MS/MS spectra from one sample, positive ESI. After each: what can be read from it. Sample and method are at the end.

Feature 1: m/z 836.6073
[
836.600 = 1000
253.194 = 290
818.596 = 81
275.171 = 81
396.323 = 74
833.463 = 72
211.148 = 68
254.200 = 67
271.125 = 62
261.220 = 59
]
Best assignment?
Precursor loses H2O to 818.596. Elutes at 6.7 min.

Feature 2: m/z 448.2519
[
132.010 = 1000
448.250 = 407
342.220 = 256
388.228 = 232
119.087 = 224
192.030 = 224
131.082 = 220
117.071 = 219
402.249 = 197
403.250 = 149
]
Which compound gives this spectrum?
Precursor loses C2H4O2 to 388.228. Elutes at 6.4 min.

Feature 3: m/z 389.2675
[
325.252 = 1000 <C23H33O+ (loss of CH2O2 + H2O)>
147.116 = 971 <C11H15+>
145.102 = 545
213.164 = 531 <C16H21+>
199.148 = 379 <C15H19+>
307.242 = 337 <C23H31+ (loss of CH6O4)>
215.178 = 331 <C16H23+>
197.131 = 292 <C15H17+>
159.116 = 291 <C12H15+>
353.247 = 268 <C24H33O2+ (loss of 2 H2O)>
]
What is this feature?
[M+H]+ of C24H36O4; a weak lead is 3,12-Diketocholanic acid, CC(CCC(=O)O)C1CCC2C3CCC4CC(=O)CCC4(C)C3CC(=O)C12C or something close to it. Confidence 0.52. Elutes at 6.3 min.
Chance of each structure for C24H36O4 [M+H]+: 0.39 3,12-Diketocholanic acid, CC(CCC(=O)O)C1CCC2C3CCC4CC(=O)CCC4(C)C3CC(=O)C12C | 0.03 7,12-Dioxo-5beta-cholan-24-oic acid, CC(CCC(=O)O)C1CCC2C3C(=O)CC4CCCCC4(C)C3CC(=O)C12C | 0.58 not listed

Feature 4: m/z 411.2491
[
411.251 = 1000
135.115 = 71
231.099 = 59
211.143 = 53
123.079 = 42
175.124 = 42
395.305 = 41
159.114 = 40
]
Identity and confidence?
Tentative composition C24H36NaO4+. This scan alone may not settle the call. Elutes at 6.4 min.

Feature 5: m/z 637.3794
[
313.272 = 1000 <C19H37O3+>
314.276 = 320
239.232 = 267
145.047 = 212
127.042 = 202
201.075 = 126 <C9H13O5+>
372.985 = 104
309.128 = 87 <C23H17O+>
91.040 = 86
109.105 = 80
]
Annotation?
Ion formula C31H57O13+; adduct and structure open. This scan alone may not settle the call. Confidence 0.91. Elutes at 6.7 min.

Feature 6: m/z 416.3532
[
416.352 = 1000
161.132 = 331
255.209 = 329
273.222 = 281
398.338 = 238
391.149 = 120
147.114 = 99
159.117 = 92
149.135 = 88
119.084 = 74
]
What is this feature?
[M+H]+ of C27H45NO2; best candidate, uncertain: Tomatidine, CC1CCC2(NC1)OC1CC3C4CCC5CC(O)CCC5(C)C4CCC3(C)C1C2C. Elutes at 6.6 min.

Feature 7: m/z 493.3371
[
313.272 = 1000 <C19H37O3+>
239.237 = 578 <C16H31O+>
95.082 = 192
109.102 = 166 <C8H13+>
104.107 = 165
257.246 = 148 <C16H33O2+>
314.273 = 148
221.220 = 135
184.071 = 124
107.083 = 112
]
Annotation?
A weak lead: MGMG 16:0, C25H48O9, [M+H]+. Confidence 0.56. Elutes at 6.7 min.

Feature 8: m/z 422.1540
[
270.138 = 1000
422.152 = 313 <precursor>
284.155 = 225 <C17H19FN3+>
271.142 = 175
342.161 = 103 <C19H21FN3O2+ (loss of CH4O2S)>
344.182 = 83
256.124 = 66 <C15H15FN3+>
201.079 = 61
242.105 = 59
285.158 = 42
]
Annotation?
[M+H]+ of C20H24FN3O4S; a weak lead is CC(C)c1nc(N(C)S(C)(=O)=O)nc(-c2ccc(F)cc2)c1C=CC1OCCO1 or something close to it. Confidence 0.52. Elutes at 6.6 min.

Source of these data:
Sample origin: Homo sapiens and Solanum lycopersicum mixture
Acquired on: maXis
Serum percent: 0
Material: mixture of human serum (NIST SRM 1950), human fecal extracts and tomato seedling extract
Extract: 70/30 methanol/water, SPE Oasis HLB
Study: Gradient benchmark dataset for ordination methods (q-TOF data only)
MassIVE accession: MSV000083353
